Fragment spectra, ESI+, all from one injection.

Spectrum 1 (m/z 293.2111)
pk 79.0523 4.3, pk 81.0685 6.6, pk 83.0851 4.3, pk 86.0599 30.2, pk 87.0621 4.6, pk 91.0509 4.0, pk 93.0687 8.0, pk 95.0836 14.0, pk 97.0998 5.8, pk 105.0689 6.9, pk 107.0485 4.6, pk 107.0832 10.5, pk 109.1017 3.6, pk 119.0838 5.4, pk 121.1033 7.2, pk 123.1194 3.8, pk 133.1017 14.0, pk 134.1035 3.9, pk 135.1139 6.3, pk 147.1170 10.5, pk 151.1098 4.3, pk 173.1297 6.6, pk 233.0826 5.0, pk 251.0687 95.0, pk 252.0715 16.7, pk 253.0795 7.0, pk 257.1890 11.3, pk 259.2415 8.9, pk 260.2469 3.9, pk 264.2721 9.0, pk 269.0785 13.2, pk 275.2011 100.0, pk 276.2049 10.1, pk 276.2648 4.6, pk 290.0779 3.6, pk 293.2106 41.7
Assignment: Ion formula C18H29O3+; adduct and structure open. A better scan would help confirm this. Much of the strong signal is not assigned to this ion. Retention time: 6.4 min.

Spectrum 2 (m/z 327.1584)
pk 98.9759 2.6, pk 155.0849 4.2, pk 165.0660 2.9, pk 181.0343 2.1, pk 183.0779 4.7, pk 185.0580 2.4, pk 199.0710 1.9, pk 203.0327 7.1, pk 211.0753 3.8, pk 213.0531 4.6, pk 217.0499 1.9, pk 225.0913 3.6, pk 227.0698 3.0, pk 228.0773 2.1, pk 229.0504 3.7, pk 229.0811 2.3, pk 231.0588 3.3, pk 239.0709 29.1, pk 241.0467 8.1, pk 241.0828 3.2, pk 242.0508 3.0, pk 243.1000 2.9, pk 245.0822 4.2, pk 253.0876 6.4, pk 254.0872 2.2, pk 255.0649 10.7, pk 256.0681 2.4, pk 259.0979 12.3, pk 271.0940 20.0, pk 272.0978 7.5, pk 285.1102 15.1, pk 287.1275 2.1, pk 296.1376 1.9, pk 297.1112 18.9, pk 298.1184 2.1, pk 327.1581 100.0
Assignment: Ion formula C20H23O4+; adduct and structure open. A better scan would help confirm this. Retention time: 6.4 min.

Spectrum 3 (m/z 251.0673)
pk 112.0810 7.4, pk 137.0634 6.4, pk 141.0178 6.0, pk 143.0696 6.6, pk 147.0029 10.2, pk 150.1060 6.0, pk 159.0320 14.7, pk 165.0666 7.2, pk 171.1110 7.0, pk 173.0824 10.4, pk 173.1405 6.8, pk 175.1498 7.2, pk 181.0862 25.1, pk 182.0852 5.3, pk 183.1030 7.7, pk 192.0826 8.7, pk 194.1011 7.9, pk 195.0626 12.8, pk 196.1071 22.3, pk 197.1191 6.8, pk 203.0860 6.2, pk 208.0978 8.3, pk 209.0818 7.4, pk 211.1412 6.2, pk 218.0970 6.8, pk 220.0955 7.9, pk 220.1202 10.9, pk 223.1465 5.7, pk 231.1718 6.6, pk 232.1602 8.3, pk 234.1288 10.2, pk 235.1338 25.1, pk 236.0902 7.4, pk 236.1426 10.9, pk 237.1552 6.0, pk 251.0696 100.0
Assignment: Mass differences fit SO3 to 171.1110, C3H2O3 to 165.0666. By mass alone: 143.0696 C7H11O3+, 141.0178 C6H5O4+. No formula scored well. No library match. Retention time: 6.5 min.

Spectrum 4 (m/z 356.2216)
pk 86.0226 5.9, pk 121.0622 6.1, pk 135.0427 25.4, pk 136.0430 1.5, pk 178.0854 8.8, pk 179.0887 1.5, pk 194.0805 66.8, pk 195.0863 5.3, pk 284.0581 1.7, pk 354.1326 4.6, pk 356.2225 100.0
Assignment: Tentative composition C22H30NO3+. Retention time: 6.5 min.
Peaks:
  86.0226 C3H4NO2+
  135.0427 C8H7O2+
  178.0854 C10H12NO2+
  194.0805 C10H12NO3+
  356.2225 precursor

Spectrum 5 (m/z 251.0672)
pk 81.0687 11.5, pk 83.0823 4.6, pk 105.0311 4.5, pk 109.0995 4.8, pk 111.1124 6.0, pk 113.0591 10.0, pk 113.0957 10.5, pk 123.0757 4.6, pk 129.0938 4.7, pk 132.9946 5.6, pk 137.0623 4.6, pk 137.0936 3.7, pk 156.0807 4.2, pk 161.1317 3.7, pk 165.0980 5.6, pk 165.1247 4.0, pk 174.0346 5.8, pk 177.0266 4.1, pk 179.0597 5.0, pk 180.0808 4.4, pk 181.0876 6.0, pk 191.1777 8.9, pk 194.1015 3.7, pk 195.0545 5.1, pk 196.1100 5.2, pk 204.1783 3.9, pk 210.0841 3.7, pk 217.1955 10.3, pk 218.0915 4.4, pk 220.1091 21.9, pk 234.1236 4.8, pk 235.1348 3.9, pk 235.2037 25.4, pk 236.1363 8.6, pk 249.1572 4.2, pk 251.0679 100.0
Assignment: By mass alone: 113.0957 C7H13O+, 113.0591 C6H9O2+. No formula scored well. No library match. Retention time: 6.5 min.

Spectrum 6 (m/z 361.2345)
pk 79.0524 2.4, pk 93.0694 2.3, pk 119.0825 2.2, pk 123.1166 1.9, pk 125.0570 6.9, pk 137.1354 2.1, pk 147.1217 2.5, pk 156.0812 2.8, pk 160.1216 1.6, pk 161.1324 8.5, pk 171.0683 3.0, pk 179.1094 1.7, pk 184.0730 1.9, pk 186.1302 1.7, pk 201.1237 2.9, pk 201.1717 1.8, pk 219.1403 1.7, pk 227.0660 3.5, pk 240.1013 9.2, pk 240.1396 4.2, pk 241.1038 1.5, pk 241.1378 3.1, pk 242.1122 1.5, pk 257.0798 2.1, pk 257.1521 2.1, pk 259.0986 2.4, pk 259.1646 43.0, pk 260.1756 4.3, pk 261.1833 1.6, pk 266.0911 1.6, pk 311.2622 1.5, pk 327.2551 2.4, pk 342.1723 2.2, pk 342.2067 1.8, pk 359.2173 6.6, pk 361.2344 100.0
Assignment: Tentative composition C20H34NaO4+. Retention time: 6.5 min.
Peaks:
  93.0694 C7H9+
  123.1166 C9H15+
  125.0570 C5H10NaO2+
  161.1324 C12H17+
  201.1237 C12H18NaO+
  259.1646 C15H24NaO2+
  361.2344 precursor

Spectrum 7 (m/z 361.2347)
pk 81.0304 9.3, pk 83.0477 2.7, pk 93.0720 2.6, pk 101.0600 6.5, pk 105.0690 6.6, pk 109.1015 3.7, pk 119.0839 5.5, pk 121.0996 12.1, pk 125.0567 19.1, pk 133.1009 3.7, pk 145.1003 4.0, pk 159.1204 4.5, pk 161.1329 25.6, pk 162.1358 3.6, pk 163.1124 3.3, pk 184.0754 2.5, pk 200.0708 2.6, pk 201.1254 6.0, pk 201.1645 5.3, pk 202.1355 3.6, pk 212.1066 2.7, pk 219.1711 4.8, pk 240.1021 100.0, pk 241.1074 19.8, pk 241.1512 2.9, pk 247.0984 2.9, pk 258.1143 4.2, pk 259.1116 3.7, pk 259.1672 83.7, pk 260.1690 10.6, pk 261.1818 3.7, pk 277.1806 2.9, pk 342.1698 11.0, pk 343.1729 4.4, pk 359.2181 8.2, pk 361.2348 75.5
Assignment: Likely formula C20H34O4 ([M+Na]+, ion C20H34NaO4+). Retention time: 6.5 min.

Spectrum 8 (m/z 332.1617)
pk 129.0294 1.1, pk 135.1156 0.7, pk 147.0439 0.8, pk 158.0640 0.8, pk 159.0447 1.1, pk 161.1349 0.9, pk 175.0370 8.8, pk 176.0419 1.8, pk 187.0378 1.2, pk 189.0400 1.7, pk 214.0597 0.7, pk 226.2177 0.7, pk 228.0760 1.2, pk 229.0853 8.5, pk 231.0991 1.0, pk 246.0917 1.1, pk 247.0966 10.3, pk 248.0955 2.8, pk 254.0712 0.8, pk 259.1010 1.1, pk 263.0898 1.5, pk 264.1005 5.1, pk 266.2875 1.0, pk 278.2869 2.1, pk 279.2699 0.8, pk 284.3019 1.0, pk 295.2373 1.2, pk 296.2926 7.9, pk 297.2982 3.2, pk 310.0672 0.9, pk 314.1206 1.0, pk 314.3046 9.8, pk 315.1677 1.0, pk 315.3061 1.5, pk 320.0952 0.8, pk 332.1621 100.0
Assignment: Ion formula C20H23NNaO2+; adduct and structure open. This ion alone may not settle the call. Retention time: 6.5 min.

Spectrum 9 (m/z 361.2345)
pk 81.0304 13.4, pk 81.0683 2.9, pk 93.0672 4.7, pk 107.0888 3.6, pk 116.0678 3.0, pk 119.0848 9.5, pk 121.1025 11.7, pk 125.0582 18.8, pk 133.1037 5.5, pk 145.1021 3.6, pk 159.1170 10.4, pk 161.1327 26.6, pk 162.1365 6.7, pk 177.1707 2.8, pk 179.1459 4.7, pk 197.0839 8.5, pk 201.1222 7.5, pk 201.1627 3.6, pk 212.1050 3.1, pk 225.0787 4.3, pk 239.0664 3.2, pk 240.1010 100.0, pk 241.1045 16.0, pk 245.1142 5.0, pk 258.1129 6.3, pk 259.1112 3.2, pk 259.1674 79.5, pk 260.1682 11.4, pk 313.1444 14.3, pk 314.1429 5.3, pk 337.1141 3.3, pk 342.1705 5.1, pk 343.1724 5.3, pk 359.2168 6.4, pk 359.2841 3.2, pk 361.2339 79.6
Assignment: Tentative composition C20H34NaO4+. A better scan would help confirm this. Retention time: 6.5 min.

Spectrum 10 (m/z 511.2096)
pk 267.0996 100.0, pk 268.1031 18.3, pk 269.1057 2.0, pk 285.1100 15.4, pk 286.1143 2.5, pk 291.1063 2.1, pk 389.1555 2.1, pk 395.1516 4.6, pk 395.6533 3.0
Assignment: Tentative composition C30H32NaO6+. Retention time: 6.6 min.
Peaks:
  267.0996 C17H15O3+
  285.1100 C17H17O4+

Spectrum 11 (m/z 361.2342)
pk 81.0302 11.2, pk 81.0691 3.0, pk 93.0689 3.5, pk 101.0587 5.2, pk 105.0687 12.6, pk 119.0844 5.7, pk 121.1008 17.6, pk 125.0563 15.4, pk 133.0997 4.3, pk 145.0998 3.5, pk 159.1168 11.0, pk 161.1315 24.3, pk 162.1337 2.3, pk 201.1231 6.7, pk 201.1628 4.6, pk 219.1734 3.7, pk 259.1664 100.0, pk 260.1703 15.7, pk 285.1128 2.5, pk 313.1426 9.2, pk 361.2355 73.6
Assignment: By mass alone: 161.1315 C12H17+, 159.1168 C12H15+, 121.1008 C9H13+, 119.0844 C9H11+, 105.0687 C8H9+. Candidate ion formulas, none certain: C20H34NaO4+ 0.32. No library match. Retention time: 6.6 min.

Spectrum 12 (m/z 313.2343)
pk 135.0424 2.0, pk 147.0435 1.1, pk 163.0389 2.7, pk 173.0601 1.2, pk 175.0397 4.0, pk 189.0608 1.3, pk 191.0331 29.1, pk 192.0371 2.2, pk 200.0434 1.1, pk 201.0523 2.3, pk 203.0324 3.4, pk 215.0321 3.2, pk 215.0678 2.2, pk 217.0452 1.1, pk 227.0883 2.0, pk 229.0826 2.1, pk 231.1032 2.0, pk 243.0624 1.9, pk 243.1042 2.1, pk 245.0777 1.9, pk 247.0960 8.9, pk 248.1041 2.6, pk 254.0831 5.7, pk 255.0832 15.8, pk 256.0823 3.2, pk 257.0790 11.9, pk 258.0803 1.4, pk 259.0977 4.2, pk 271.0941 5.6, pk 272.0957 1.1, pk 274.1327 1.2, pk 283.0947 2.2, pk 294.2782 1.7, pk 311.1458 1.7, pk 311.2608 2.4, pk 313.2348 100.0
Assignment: Ion formula C16H34NaO4+; adduct and structure open. This ion alone may not settle the call. Retention time: 6.6 min.

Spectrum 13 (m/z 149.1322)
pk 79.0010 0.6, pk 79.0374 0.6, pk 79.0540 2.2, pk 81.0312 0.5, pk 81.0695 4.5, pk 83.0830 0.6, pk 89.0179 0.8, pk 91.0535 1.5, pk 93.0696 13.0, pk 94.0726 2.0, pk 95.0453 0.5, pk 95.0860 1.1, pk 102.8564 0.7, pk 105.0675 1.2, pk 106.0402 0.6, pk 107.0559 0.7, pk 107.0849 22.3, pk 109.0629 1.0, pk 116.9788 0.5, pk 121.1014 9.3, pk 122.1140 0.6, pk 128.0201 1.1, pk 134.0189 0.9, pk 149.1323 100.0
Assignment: Ion formula C11H17+; adduct and structure open. A better scan would help confirm this. Retention time: 6.8 min.
Peaks:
  79.0540 C6H7+
  81.0695 C6H9+
  91.0535 C7H7+
  93.0696 C7H9+
  95.0860 C7H11+
  107.0849 C8H11+
  121.1014 C9H13+
  149.1323 precursor

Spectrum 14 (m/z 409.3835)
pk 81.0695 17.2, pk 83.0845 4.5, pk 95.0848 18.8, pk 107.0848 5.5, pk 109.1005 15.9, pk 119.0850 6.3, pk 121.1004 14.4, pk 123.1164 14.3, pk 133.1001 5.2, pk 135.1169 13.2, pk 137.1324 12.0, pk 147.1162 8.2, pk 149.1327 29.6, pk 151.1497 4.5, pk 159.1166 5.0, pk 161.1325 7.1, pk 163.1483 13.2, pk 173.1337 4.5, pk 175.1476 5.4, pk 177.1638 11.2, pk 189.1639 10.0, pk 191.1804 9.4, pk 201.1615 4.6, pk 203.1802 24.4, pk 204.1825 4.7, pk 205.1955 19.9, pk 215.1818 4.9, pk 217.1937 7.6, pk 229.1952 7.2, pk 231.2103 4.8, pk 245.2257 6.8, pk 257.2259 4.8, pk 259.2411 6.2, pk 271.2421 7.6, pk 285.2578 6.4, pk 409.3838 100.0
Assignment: Possibly a dimer of the ion at 205.1955. By mass alone: 159.1166 C12H15+, 147.1162 C11H15+, 137.1324 C10H17+, 135.1169 C10H15+, 133.1001 C10H13+, 123.1164 C9H15+, 121.1004 C9H13+, 119.0850 C9H11+, 109.1005 C8H13+, 107.0848 C8H11+, 95.0848 C7H11+, 83.0845 C6H11+, 81.0695 C6H9+. No formula scored well. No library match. Retention time: 6.9 min.

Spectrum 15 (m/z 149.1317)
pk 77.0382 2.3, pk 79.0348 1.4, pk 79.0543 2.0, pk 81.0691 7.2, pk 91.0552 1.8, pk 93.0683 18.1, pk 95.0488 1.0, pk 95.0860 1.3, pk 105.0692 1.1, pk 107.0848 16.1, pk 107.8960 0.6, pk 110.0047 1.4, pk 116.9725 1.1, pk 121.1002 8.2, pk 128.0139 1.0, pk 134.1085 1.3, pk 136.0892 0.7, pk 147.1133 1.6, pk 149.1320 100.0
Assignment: Ion formula C11H17+; adduct and structure open. A better scan would help confirm this. Retention time: 6.9 min.
Peaks:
  77.0382 C6H5+
  79.0543 C6H7+
  81.0691 C6H9+
  95.0860 C7H11+
  105.0692 C8H9+
  107.0848 C8H11+
  121.1002 C9H13+
  149.1320 precursor

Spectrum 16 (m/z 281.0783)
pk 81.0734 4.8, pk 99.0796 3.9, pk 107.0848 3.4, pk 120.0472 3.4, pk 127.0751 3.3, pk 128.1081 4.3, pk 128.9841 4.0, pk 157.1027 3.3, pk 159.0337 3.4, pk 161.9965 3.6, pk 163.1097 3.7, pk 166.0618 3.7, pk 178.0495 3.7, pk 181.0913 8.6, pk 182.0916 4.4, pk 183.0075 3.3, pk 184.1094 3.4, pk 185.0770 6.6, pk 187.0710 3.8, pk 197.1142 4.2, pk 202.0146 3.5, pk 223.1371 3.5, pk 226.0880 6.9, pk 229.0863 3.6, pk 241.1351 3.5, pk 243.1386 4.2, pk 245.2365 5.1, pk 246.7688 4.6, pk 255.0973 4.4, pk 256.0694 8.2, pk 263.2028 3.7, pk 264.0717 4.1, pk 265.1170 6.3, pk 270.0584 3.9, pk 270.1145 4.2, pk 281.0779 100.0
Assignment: Tentative composition C15H14NaO4+. A better scan would help confirm this. Retention time: 6.9 min.

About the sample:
Species: Citrus sinensis
Acquired on: maXis 4G
Preparation in this study: Leaves extracted with ethanol; LC-MS on a maXis 4G QTOF mass spectrometer.
Material: leaf
Extract: ethanol
Method: maXis 4G LC-MS
Title: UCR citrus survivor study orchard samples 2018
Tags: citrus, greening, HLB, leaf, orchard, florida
